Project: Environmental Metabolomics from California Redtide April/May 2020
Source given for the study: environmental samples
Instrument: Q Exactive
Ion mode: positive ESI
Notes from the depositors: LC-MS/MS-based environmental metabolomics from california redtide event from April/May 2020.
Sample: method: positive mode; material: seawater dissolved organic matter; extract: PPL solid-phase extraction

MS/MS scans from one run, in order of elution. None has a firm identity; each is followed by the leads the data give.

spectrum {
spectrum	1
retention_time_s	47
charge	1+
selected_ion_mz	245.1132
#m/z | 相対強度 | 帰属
80.9485 | 1100 | 
82.9455 | 490 | 
113.0350 | 89 | 
123.0807 | 196 | 
128.0194 | 350 | 
137.0710 | 333 | C7H9N2O+
150.0788 | 143 | 
151.0866 | 148 | C8H11N2O+
158.0814 | 90 | 
163.0871 | 71 | 
170.0811 | 94 | C8H12NO3+ (piece *C1=C(OC)C(=N)CC(O)(CO)C1)
180.9833 | 81 | 
184.0844 | 159 | 
186.1000 | 2344 | 
187.1118 | 327 | 
197.0922 | 169 | C9H13N2O3+
198.9262 | 480 | 
199.1079 | 206 | C9H15N2O3+
209.0924 | 457 | C10H13N2O3+
216.9366 | 326 | 
221.9420 | 414 | 
226.8911 | 113 | 
227.1021 | 138 | 
230.0898 | 1521 | C9H14N2O5+•
245.1141 | 10000 | C10H17N2O5+ (precursor)
}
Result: Likely Palythine, COC1=C(NCC(=O)O)CC(O)(CO)CC1=N (C10H16N2O5, [M+H]+). Class: Carboxylic acids and derivatives.
Structure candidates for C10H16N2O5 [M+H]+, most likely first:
  Palythine, COC1=C(NCC(=O)O)CC(O)(CO)CC1=N, p=74%
  none of these, p=26%

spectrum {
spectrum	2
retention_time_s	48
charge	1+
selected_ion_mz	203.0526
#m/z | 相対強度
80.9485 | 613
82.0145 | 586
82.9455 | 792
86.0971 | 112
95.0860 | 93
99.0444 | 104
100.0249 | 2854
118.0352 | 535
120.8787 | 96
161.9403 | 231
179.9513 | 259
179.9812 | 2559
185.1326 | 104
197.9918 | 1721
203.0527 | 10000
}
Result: Ion formula probably C6H12NaO6+. A better scan would help confirm this.

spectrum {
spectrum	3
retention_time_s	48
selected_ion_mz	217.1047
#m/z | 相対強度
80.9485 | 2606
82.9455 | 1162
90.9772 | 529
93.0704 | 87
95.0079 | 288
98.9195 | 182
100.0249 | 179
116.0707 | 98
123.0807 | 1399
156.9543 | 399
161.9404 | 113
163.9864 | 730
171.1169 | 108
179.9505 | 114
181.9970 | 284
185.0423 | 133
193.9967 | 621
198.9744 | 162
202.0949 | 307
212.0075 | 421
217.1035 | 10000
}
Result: Likely inorganic or metal-containing ion. A better scan would help confirm this.

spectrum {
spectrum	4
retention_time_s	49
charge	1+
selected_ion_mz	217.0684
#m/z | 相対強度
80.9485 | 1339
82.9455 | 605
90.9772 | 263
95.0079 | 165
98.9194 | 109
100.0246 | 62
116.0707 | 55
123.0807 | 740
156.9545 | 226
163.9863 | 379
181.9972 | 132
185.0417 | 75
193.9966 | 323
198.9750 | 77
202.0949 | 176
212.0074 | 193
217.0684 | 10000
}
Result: Ion formula probably C7H14NaO6+. A better scan would help confirm this.

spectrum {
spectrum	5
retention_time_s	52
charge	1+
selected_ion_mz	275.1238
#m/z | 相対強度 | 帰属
80.9485 | 618 | 
83.0497 | 110 | C5H7O+
84.0814 | 117 | C5H10N+
85.0289 | 103 | C4H5O2+
86.0970 | 118 | C5H12N+
108.0449 | 126 | C6H6NO+
110.0606 | 117 | C6H8NO+
111.0444 | 166 | C6H7O2+
111.0559 | 155 | C5H7N2O+
112.0397 | 258 | C5H6NO2+
122.0730 | 124 | 
126.0552 | 118 | C6H8NO2+
138.0548 | 178 | C7H8NO2+
140.0707 | 190 | C7H10NO2+
152.0581 | 255 | C7H8N2O2+•
153.0661 | 154 | C7H9N2O2+
154.0498 | 138 | C7H8NO3+
167.0817 | 511 | C8H11N2O2+
168.0646 | 121 | 
179.0816 | 120 | C9H11N2O2+
197.0560 | 341 | C8H9N2O4+
200.0800 | 185 | C8H12N2O4+•
211.0715 | 1031 | C9H11N2O4+
212.0786 | 146 | 
213.0873 | 197 | C9H13N2O4+
215.1016 | 117 | 
217.0684 | 189 | 
227.1024 | 465 | C10H15N2O4+
229.0820 | 263 | C9H13N2O5+
239.1027 | 473 | C11H15N2O4+
243.0979 | 105 | C10H15N2O5+
257.0607 | 124 | 
257.1273 | 119 | 
257.1667 | 132 | 
260.1004 | 1287 | C10H16N2O6+•
275.1240 | 10000 | C11H19N2O6+ (precursor)
}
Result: Ion C11H19N2O6+, likely [M+H]+ of C11H18N2O6; structure open. Class: Carboxylic acids and derivatives. A better scan would help confirm this.
Structure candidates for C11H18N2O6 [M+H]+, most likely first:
  Palythine-serine, COC1=C(NC(CO)C(=O)O)CC(O)(CO)CC1=N, p=25%
  COC1=C(NCO)CC(O)(CO)CC1=NCC(=O)O (in silico), p=3%
  none of these, p=72%

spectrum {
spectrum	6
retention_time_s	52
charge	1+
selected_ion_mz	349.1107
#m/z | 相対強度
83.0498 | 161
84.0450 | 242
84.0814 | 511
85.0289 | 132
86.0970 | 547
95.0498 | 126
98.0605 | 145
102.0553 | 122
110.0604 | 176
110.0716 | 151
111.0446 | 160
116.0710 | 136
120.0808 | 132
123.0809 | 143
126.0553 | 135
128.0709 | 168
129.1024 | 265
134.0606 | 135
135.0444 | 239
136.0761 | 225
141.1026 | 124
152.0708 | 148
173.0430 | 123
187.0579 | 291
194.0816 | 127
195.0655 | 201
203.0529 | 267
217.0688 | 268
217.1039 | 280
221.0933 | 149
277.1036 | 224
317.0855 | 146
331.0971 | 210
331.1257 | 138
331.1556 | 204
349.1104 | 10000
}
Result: Losses from the precursor: CH4O to 317.0855, C5H8O4 to 217.0688, C6H10O4 to 203.0529, C6H10O5 to 187.0579. By mass alone: 152.0708 C8H10NO2+, 141.1026 C7H13N2O+, 136.0761 C8H10NO+, 129.1024 C6H13N2O+, 128.0709 C6H10NO2+, 126.0553 C6H8NO2+, 120.0808 C8H10N+, 116.0710 C5H10NO2+, 111.0446 C6H7O2+, 110.0716 C5H8N3+, 110.0604 C6H8NO+, 102.0553 C4H8NO2+, 98.0605 C5H8NO+, 95.0498 C6H7O+, 86.0970 C5H12N+, 85.0289 C4H5O2+, 84.0814 C5H10N+, 84.0450 C4H6NO+, 83.0498 C5H7O+. Possible markers: 136.0761 (tyrosine immonium), 120.0808 (phenylalanine immonium), 110.0716 (histidine immonium).

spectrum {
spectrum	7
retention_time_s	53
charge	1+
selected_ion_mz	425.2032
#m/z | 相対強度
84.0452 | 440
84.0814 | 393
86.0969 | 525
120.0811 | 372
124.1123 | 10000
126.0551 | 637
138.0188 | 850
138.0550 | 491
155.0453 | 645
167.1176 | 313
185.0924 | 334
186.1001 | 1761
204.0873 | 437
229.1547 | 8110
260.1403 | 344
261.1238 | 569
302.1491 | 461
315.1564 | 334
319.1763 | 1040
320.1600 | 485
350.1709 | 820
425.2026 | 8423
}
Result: Tentative formulas, best first: C19H29N4O7+ (85% of fragment height). The first would be C19H28N4O7 as [M+H]+. Assuming C19H29N4O7+: assigned ions: 261.1238 C14H17N2O3+, 229.1547 C11H21N2O3+, 204.0873 C8H14NO5+, 155.0453 C6H7N2O3+, 138.0550 C7H8NO2+, 138.0188 C6H4NO3+, 126.0551 C6H8NO2+, 124.1123 C8H14N+, 86.0969 C5H12N+, 84.0452 C4H6NO+.

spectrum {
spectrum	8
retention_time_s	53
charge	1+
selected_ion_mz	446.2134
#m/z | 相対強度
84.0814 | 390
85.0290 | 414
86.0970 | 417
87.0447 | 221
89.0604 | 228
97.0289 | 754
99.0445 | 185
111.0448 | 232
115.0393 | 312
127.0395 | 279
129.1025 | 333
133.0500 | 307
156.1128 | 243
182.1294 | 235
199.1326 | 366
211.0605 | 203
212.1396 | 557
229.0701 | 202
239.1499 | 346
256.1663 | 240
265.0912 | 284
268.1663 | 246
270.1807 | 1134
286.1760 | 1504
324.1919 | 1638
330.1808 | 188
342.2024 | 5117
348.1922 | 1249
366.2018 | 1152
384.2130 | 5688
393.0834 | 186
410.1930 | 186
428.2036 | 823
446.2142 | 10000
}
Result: Losses from the precursor: H2O to 428.2036. Tentative formulas, best first: C19H32N3O9+ (82% of fragment height). The first would be C19H31N3O9 as [M+H]+. Assuming C19H32N3O9+: fragment formulas: 428.2036 C19H30N3O8+, 384.2130 C18H30N3O6+, 348.1922 C18H26N3O4+, 342.2024 C16H28N3O5+, 324.1919 C16H26N3O4+, 286.1760 C13H24N3O4+, 268.1663 C13H22N3O3+, 256.1663 C12H22N3O3+, 239.1499 C10H23O6+, 212.1396 C10H18N3O2+, 199.1326 C11H19O3+, 182.1294 C9H16N3O+, 156.1128 C7H14N3O+, 133.0500 C5H9O4+, 129.1025 C6H13N2O+, 127.0395 C6H7O3+, 115.0393 C5H7O3+, 111.0448 C6H7O2+, 97.0289 C5H5O2+, 89.0604 C4H9O2+, 86.0970 C5H12N+, 85.0290 C4H5O2+, 84.0814 C5H10N+.

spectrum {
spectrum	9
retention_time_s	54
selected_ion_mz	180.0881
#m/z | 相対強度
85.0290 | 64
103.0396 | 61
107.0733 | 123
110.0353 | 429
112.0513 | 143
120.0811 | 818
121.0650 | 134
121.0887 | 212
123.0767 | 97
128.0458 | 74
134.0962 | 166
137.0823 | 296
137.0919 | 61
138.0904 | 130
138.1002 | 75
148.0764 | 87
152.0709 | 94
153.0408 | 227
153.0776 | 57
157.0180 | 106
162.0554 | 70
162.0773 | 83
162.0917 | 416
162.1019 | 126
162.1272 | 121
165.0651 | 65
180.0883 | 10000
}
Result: Ion C7H10N5O+, likely [M+H]+ of C7H9N5O; structure open.

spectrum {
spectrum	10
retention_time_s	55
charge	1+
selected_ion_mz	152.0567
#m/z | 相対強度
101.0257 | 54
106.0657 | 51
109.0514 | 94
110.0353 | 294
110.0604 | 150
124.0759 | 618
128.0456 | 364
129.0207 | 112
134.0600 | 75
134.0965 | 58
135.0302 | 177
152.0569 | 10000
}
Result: Composition C5H6N5O+; not identified further.

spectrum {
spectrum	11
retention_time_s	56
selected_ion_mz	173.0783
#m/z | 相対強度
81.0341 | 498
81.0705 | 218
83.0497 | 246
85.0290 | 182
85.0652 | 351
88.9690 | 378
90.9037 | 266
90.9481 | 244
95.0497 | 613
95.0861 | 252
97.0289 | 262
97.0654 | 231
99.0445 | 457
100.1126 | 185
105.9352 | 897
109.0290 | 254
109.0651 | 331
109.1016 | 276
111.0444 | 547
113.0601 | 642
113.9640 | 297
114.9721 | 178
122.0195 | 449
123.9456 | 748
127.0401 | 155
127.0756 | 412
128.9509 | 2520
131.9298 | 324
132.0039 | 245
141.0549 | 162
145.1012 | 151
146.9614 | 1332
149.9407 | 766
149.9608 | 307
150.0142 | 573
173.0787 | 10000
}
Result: Ion formula probably C6H14NaO4+.

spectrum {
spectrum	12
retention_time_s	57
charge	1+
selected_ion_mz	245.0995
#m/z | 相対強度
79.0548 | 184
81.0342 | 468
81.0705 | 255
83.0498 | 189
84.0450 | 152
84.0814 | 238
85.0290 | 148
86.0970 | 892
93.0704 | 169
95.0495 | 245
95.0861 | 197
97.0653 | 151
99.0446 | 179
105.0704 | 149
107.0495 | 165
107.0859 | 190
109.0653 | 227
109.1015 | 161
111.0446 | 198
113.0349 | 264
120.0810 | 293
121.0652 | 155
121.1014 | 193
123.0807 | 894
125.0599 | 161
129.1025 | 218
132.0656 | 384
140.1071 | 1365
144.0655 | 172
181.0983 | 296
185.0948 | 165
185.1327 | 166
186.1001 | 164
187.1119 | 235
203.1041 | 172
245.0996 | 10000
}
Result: By mass alone: 140.1071 C8H14NO+, 129.1025 C6H13N2O+, 121.0652 C8H9O+, 120.0810 C8H10N+, 113.0349 C4H5N2O2+, 109.0653 C7H9O+, 107.0859 C8H11+, 107.0495 C7H7O+, 105.0704 C8H9+, 95.0861 C7H11+, 95.0495 C6H7O+, 93.0704 C7H9+, 86.0970 C5H12N+, 84.0814 C5H10N+, 84.0450 C4H6NO+, 83.0498 C5H7O+, 81.0705 C6H9+, 79.0548 C6H7+. Possible markers: 120.0810 (phenylalanine immonium), 86.0970 (leucine or isoleucine immonium), 84.0814 (lysine or pipecolate immonium).

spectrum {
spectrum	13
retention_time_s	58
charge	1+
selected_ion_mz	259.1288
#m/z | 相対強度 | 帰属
81.0337 | 286 | C5H5O+
81.0700 | 277 | C6H9+
83.0494 | 272 | C5H7O+
84.0447 | 338 | C4H6NO+
84.0814 | 568 | C5H10N+
86.0970 | 1318 | C5H12N+
93.0701 | 332 | C7H9+
95.0857 | 381 | C7H11+
97.0650 | 396 | C6H9O+
105.0699 | 265 | C8H9+
107.0856 | 286 | C8H11+
109.1013 | 316 | C8H13+
111.0440 | 278 | C6H7O2+
111.0802 | 288 | C7H11O+
113.0595 | 280 | C6H9O2+
121.0645 | 286 | C8H9O+
121.1009 | 293 | 
123.0806 | 906 | 
127.0507 | 588 | C5H7N2O2+
129.1019 | 344 | C6H13N2O+
135.0803 | 306 | 
137.0958 | 418 | 
138.0552 | 699 | C7H8NO2+
139.0749 | 326 | C8H11O2+
142.0323 | 494 | 
170.0266 | 262 | 
179.1068 | 498 | 
184.0844 | 1298 | C8H12N2O3+•
185.0921 | 377 | C8H13N2O3+
212.0776 | 264 | 
213.0871 | 807 | C9H13N2O4+
216.1125 | 310 | 
223.1083 | 582 | C11H15N2O3+
241.1189 | 352 | C11H17N2O4+
244.1053 | 2629 | C10H16N2O5+•
259.1282 | 10000 | C11H19N2O5+ (precursor)
}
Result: Ion C11H19N2O5+, likely [M+H]+ of C11H18N2O5; structure open. A better scan would help confirm this.
Structure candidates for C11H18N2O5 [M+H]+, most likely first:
  aplysiapalythine C, CN=C1CC(O)(CO)CC(NCC(=O)O)=C1OC, p=26%
  COC1=C(NC=C(O)CO)CC(O)(CO)CC1=N (in silico), p=6%
  none of these, p=68%

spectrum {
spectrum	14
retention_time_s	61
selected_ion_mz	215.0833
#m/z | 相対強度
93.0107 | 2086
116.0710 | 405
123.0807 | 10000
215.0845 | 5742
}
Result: Tentative formulas, best first: C11H16ClO2+ (80% of fragment height).

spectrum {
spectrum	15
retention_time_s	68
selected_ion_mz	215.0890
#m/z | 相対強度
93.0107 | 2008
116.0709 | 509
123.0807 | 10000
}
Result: Tentative formulas, best first: C8H16NaO5+ (55% of fragment height).
